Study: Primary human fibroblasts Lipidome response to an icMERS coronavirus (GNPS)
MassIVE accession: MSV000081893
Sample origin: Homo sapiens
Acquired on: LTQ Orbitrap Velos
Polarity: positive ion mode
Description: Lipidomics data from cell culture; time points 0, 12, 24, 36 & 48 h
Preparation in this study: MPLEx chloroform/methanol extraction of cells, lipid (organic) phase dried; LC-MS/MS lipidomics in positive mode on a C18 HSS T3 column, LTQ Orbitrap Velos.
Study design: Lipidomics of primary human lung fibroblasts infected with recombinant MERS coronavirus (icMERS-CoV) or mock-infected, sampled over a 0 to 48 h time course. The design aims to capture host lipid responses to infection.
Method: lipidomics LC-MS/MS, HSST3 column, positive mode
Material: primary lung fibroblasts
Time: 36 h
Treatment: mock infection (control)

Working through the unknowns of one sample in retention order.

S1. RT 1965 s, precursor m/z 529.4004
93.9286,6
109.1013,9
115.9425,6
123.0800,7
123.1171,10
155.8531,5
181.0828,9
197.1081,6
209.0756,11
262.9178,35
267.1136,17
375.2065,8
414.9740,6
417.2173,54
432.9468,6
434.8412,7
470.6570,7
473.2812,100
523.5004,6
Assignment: Ion formula probably C32H53N2O4+. A better scan would help confirm this. Much of the strong signal is not assigned to this ion.

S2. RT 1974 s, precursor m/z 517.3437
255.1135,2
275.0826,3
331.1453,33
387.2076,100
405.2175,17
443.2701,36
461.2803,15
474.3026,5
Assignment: Neutral losses: C4H8 to 461.2803. Tentative formulas, best first: C33H45N2O3+ (score 0.15, explains 93%).

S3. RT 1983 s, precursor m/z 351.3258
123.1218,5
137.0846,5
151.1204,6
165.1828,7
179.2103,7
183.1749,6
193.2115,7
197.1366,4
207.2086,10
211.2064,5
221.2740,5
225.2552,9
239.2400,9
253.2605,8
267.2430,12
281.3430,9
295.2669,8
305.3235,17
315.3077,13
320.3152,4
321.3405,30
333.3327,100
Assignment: Composition C23H43O2+; not identified further. A better scan would help confirm this. Much of the strong signal is not assigned to this ion.

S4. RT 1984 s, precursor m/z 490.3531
97.0649,19 (C6H9O+)
99.9379,13
99.9567,14
109.0641,16 (C7H9O+)
109.1013,24 (C8H13+)
114.9244,14
139.9874,15
164.1046,18
176.1954,12
183.0650,13 (C9H11O4+)
240.2682,24 (C16H34N+)
264.9467,13
287.1622,17 (C18H23O3+)
305.1726,17
324.3264,100 (C21H42NO+)
378.1899,18
433.4093,14
434.0933,14
472.4160,24
Assignment: Ion formula probably C29H48NO5+.
Ranked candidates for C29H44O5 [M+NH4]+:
- CC(=O)OC1CC2C3CCC4=CC(=O)CCC4(C)C3CCC2(C)C1C(C)C(=O)CCC(C)CO 0.09
- CC(=O)OCC(C)CCC1(O)OC2CC3C4CCC5=CC(=O)CCC5(C)C4CCC3(C)C2C1C 0.06
- CCCCCCC(=O)OCC(=O)C1(O)C(C)CC2C3CCC4=CC(=O)CCC4(C)C3CCC21C 0.04
- not listed 0.81

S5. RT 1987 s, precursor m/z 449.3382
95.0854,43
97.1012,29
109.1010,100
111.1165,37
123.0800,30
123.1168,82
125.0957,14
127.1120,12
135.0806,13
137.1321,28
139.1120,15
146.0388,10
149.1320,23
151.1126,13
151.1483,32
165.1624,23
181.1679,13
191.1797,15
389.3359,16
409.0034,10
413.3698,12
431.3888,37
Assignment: Fragments with one fitting formula: 151.1483 C11H19+, 151.1126 C10H15O+, 149.1320 C11H17+, 139.1120 C9H15O+, 137.1321 C10H17+, 127.1120 C8H15O+, 123.1168 C9H15+, 111.1165 C8H15+, 109.1010 C8H13+, 97.1012 C7H13+, 95.0854 C7H11+. Tentative formulas, best first: C26H45N2O4+ (score 0.44, explains 82%).

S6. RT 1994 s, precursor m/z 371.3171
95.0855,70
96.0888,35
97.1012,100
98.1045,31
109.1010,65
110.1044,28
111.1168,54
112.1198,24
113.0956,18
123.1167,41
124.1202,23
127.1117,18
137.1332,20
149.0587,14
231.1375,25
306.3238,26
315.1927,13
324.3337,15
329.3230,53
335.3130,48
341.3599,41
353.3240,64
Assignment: Ion formula probably C22H43O4+. A better scan would help confirm this.

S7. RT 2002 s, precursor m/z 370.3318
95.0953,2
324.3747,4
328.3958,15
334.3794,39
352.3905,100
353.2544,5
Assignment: Ion formula probably C22H44NO3+. A better scan would help confirm this. Much of the strong signal is not assigned to this ion.

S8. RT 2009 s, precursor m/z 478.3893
95.0852,10 (C7H11+)
97.0654,6 (C6H9O+)
97.1012,6 (C7H13+)
102.1276,8 (C6H16N+)
109.1012,20 (C8H13+)
111.1161,7 (C8H15+)
121.1009,9 (C9H13+)
123.1165,13 (C9H15+)
137.0957,9 (C9H13O+)
139.0544,6 (C11H7+)
179.1062,26 (C11H15O2+)
258.1336,5
273.2146,5
300.3251,100 (C19H42NO+)
310.3039,5
322.3450,14 (C22H44N+)
323.3501,49
324.3524,18
364.2791,13
365.2817,30 (C26H37O+)
419.8478,12
460.4141,15
Assignment: Ion formula probably C29H52NO4+.
